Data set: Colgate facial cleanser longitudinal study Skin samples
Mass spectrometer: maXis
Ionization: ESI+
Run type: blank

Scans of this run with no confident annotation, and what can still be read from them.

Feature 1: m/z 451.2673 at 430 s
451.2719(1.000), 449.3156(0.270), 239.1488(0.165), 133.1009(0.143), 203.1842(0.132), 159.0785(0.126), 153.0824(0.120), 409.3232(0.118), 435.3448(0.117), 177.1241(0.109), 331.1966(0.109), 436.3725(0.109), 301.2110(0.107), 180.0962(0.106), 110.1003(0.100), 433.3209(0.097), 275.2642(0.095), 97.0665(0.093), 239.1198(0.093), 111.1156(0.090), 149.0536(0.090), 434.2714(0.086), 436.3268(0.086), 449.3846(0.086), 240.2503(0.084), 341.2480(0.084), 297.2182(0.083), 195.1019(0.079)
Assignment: Fragments with one fitting formula: 133.1009 C10H13+, 111.1156 C8H15+. No confident formula. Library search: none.

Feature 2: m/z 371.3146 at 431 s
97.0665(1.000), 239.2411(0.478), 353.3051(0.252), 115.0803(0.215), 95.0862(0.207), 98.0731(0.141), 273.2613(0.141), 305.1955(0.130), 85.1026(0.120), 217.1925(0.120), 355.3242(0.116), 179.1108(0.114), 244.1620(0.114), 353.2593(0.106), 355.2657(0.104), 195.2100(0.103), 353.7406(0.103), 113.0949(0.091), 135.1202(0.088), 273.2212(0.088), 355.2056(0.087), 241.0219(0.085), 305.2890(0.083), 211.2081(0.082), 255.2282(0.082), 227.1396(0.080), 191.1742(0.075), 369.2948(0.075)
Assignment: Ion formula probably C22H43O4+. Some main peaks are unassigned, so the spectrum may be mixed.

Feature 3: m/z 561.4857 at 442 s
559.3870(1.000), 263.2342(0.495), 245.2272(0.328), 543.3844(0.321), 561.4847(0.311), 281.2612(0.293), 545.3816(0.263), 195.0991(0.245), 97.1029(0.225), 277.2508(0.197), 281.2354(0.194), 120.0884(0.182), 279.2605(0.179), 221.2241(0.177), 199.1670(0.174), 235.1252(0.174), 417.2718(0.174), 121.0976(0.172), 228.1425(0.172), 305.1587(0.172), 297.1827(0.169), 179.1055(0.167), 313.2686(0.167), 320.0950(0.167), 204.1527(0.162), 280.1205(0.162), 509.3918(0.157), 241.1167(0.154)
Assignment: Ion formula probably C36H65O4+. Some main peaks are unassigned, so the spectrum may be mixed.

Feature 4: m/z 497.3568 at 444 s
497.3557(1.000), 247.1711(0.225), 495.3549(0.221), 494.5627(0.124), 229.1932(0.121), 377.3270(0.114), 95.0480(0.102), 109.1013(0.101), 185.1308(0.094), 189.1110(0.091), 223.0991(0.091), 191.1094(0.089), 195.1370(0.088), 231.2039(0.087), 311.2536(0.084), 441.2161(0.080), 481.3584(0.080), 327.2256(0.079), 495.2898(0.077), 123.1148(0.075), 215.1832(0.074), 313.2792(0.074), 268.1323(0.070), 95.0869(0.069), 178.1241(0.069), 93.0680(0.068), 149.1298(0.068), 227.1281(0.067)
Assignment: Fragments with one fitting formula: 109.1013 C8H13+. No confident formula. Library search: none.

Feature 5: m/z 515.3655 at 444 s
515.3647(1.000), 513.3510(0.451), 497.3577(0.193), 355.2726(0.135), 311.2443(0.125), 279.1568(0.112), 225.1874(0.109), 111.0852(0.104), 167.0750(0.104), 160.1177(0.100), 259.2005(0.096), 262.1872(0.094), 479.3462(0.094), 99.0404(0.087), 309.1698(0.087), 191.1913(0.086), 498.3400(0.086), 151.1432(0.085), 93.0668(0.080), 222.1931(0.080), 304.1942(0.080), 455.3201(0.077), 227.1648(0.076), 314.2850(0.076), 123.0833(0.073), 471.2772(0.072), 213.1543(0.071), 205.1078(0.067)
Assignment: Precursor loses NH3 to 498.3400, H2O to 497.3577, 2 H2O to 479.3462. No confident formula. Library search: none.

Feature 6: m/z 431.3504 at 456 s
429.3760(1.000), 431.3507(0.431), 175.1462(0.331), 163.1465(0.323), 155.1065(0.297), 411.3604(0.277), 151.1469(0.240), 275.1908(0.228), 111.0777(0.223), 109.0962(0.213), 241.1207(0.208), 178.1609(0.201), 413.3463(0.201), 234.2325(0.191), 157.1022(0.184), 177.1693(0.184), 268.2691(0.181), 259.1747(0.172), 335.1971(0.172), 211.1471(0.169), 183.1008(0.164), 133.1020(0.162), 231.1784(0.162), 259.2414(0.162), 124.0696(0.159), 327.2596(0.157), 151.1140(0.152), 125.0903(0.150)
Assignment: Ion formula probably C28H47O3+. Some main peaks are unassigned, so the spectrum may be mixed.

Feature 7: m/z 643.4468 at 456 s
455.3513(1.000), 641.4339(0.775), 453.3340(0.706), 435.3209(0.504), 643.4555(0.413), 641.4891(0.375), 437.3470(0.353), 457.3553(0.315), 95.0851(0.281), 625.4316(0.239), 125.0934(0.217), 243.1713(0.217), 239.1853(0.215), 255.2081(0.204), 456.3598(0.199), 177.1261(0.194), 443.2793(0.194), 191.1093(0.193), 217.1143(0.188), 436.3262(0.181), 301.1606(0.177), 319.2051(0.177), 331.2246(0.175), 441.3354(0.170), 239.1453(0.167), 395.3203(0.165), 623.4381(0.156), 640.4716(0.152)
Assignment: Precursor loses HF to 623.4381. Fragments with one fitting formula: 95.0851 C7H11+. No confident formula. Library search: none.

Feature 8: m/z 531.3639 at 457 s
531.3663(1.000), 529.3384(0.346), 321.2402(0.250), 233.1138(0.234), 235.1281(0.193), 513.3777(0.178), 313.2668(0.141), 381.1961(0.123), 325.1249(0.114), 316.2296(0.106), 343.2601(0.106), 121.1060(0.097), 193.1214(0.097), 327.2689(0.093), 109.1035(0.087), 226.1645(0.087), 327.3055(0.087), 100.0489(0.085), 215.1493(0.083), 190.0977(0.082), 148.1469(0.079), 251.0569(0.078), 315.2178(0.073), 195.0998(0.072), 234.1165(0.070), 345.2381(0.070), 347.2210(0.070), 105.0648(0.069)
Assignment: Ion formula probably C30H52NaO6+.

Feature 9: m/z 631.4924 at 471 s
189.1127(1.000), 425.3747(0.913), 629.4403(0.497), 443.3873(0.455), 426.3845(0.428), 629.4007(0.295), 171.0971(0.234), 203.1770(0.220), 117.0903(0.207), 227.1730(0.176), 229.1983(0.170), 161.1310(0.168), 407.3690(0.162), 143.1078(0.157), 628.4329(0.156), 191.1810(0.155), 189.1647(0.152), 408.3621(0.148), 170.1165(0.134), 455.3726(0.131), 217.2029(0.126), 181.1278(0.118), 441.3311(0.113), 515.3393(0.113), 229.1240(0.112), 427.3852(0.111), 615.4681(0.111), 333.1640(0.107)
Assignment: Ion formula probably C39H67O6+.
Assigned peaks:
  m/z 117.0903 C6H13O2+
  m/z 161.1310 C12H17+
  m/z 189.1127 C9H17O4+
  m/z 189.1647 C14H21+
  m/z 407.3690 C30H47+
  m/z 425.3747 C30H49O+
  m/z 443.3873 C30H51O2+
  m/z 455.3726 C27H51O5+
Ranked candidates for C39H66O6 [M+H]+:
  CCCCCCOC(=O)CC(=O)OC1CCC2(C)C(CCC3(C)C2CCC2C(C4(C)CCC(C(C)(C)O)O4)CCC23C)C1(C)C: 38%
  not listed: 62%

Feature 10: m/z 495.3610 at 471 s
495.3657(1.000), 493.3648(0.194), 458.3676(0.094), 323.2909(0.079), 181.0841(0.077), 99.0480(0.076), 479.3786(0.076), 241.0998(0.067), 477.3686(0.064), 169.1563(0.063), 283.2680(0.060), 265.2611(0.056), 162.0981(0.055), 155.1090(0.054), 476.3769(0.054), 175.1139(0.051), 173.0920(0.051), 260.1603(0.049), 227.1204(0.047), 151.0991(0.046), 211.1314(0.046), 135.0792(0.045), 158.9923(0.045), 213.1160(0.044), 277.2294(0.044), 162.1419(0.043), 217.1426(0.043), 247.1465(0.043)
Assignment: Composition C27H52NaO6+; not identified further. Another ion of the same compound would help confirm this.

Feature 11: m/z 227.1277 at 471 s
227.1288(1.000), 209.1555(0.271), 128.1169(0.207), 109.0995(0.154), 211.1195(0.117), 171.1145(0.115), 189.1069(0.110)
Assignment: Ion formula probably C12H19O4+. May be an in-source fragment.

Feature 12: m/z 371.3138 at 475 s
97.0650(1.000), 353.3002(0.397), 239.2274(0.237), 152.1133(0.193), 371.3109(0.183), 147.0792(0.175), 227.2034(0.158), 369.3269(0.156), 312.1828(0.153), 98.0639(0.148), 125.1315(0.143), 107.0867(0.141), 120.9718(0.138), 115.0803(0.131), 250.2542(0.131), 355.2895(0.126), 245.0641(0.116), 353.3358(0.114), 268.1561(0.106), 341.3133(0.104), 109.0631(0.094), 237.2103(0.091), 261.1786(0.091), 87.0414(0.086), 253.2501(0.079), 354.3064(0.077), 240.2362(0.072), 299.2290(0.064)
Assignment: Ion formula probably C22H43O4+.

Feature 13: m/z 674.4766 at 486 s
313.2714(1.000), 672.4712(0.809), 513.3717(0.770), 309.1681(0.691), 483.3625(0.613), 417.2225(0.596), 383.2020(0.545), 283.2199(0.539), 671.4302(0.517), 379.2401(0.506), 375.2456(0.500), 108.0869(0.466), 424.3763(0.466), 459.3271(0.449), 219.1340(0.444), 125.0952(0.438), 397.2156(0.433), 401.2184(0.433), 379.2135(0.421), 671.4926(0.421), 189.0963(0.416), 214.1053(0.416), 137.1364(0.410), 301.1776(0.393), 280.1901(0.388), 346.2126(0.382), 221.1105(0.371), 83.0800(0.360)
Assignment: Ion formula probably C36H68NO10+. A better scan would help confirm this.

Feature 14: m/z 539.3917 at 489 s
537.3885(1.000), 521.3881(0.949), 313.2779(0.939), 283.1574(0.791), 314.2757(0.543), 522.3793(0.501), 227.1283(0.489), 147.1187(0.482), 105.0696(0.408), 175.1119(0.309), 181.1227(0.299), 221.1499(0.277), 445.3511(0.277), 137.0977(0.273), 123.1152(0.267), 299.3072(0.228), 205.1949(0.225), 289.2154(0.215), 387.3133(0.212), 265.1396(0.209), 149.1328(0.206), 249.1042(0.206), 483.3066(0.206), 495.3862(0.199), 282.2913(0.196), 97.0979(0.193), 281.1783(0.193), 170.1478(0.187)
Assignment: Fragments with one fitting formula: 149.1328 C11H17+, 105.0696 C8H9+. No confident formula. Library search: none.

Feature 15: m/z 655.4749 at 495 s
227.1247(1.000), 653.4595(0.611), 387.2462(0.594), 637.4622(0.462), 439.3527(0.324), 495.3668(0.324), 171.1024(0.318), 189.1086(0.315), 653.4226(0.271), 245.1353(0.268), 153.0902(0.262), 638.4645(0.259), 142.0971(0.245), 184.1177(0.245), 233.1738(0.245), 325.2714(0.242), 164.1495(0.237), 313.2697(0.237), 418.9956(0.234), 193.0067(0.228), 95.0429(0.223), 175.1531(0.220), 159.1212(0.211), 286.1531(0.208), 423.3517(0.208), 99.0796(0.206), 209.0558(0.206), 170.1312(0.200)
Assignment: Precursor loses H2O to 637.4622. No confident formula. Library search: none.
